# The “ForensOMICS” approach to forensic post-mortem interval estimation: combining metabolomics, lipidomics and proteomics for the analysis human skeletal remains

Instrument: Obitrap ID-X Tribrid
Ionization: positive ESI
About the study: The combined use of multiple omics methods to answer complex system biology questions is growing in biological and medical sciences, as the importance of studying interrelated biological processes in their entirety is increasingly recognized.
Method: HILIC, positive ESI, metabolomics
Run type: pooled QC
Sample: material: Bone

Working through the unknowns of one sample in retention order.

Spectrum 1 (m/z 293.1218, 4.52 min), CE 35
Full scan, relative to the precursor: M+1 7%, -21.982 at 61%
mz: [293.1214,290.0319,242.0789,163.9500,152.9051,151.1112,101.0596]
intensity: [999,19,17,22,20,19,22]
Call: Tentative composition C11H18N4NaO4+. A better scan would help confirm this.

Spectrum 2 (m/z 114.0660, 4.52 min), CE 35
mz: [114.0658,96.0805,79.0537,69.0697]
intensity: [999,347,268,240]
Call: Tentative composition C4H8N3O+. The spectrum may be mixed.

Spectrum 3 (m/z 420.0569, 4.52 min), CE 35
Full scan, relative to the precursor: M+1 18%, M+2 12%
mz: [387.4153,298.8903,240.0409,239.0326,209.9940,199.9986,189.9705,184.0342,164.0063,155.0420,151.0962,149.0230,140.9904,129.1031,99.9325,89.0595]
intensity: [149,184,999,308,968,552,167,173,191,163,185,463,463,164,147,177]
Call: Not annotated.

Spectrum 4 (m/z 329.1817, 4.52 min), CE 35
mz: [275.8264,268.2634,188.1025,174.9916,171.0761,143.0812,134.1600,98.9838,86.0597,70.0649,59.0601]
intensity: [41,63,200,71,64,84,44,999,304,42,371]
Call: Tentative composition C14H25N4O5+. Some main peaks are unassigned, so the spectrum may be mixed. The spectrum may be mixed.

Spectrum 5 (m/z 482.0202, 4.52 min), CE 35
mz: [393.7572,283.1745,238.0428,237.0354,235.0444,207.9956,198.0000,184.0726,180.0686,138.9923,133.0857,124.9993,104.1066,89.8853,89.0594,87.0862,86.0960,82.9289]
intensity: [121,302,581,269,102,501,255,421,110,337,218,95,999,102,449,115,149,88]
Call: No annotation. The spectrum may be mixed.

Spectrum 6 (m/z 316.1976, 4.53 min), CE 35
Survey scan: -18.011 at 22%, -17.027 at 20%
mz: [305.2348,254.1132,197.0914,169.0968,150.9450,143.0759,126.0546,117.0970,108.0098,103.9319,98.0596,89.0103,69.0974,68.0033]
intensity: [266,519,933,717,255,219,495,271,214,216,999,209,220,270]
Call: Unknown.

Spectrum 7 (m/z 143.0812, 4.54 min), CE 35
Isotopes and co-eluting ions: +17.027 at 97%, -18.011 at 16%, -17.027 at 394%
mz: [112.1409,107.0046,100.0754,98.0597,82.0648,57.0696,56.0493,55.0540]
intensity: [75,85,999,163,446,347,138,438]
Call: Likely formula C6H10N2O2 ([M+H]+, ion C6H11N2O2+).
Assigned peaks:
  m/z 55.0540 C4H7+
  m/z 56.0493 C3H6N+
  m/z 57.0696 C4H9+
  m/z 82.0648 C5H8N+
  m/z 98.0597 C5H8NO+
  m/z 100.0754 C5H10NO+

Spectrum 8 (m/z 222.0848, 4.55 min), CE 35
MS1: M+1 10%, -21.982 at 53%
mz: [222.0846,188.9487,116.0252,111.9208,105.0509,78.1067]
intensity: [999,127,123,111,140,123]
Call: The ion is C8H13N3NaO3+. This ion alone may not settle the call.

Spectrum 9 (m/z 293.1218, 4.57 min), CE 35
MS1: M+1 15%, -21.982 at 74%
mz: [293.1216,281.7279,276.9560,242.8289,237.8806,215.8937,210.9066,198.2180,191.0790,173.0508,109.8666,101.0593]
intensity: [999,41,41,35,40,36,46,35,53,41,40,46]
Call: Tentative composition C11H18N4NaO4+. A better scan would help confirm this.

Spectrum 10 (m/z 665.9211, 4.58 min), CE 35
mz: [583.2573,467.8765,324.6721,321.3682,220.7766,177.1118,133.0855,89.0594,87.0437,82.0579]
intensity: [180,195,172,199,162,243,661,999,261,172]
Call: Unknown. The spectrum may be mixed.

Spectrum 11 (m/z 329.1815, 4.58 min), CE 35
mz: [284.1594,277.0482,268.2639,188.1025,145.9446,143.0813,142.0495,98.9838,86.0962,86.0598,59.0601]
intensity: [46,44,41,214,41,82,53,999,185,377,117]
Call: Tentative composition C14H25N4O5+. Some main peaks are unassigned, so the spectrum may be mixed. The spectrum may be mixed.

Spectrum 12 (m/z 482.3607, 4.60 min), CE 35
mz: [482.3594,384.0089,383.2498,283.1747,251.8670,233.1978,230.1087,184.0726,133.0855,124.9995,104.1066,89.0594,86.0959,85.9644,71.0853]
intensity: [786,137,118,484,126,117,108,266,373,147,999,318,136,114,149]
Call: Tentatively the lipid LPC O-16:0 (C24H52NO6P, [M+H]+). The spectrum may be mixed.
Assigned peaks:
  m/z 71.0853 C5H11+
  m/z 86.0959 C5H12N+
  m/z 104.1066 C5H14NO+
  m/z 124.9995 C2H6O4P+
  m/z 184.0726 C5H15NO4P+
  m/z 482.3594 C24H53NO6P+ (precursor)

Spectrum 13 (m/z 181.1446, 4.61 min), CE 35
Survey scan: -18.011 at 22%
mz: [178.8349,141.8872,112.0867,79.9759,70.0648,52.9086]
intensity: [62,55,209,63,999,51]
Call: Likely formula C9H16N4 ([M+H]+, ion C9H17N4+).
Assigned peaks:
  m/z 70.0648 C4H8N+
  m/z 112.0867 C5H10N3+

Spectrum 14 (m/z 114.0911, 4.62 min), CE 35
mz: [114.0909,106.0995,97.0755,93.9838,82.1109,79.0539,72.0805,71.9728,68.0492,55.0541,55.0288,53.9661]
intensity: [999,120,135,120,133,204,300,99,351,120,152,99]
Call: Tentatively Caprolactam, OC1=NCCCCC1 (C6H11NO, [M+H]+). The spectrum may be mixed.
Assigned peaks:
  m/z 55.0541 C4H7+
  m/z 68.0492 C4H6N+
  m/z 72.0805 C4H10N+
  m/z 79.0539 C6H7+
  m/z 114.0909 C6H12NO+ (precursor)
Candidates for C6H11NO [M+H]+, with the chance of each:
  0.61 Caprolactam, OC1=NCCCCC1
  0.04 N-acetylpyrrolidine, CC(=O)N1CCCC1
  0.03 2-methyl-5-methylideneoxolan-3-amine, C=C1CC(N)C(C)O1
  0.32 other

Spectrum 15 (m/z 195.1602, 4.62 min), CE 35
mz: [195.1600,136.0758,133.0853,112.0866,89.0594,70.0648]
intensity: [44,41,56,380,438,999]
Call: Tentative composition C10H19N4+. The spectrum may be mixed.
Assigned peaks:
  m/z 70.0648 C4H8N+
  m/z 112.0866 C5H10N3+
  m/z 195.1600 C10H19N4+ (precursor)

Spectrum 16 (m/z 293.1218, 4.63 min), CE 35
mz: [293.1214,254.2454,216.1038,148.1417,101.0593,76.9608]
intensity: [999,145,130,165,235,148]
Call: Tentative composition C11H18N4NaO4+. A better scan would help confirm this.

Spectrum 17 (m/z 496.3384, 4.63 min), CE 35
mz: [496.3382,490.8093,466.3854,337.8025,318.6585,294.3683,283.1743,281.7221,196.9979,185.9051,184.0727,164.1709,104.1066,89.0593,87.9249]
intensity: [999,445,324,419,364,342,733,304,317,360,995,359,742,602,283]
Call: Tentative composition C24H51NO7P+. The spectrum may be mixed.

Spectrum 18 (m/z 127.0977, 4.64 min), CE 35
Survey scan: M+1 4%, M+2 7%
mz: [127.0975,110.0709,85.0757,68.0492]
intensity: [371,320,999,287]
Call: Likely formula C5H10N4 ([M+H]+, ion C5H11N4+). Likely class: Organonitrogen compounds.
Assigned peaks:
  m/z 68.0492 C4H6N+
  m/z 85.0757 C4H9N2+
  m/z 110.0709 C5H8N3+
  m/z 127.0975 C5H11N4+ (precursor)
Candidates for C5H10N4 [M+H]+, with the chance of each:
  0.49 2-(3-cyanopropyl)guanidine, N#CCCCN=C(N)N
  0.04 5,6-dihydro-1H-pyridazine-2-carboximidamide, N=C(N)N1C=CCCN1
  0.47 other

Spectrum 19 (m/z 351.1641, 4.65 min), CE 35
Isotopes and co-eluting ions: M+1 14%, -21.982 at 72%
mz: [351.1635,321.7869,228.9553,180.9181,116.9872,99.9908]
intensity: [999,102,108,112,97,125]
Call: Tentative composition C14H24N4NaO5+. This ion alone may not settle the call.
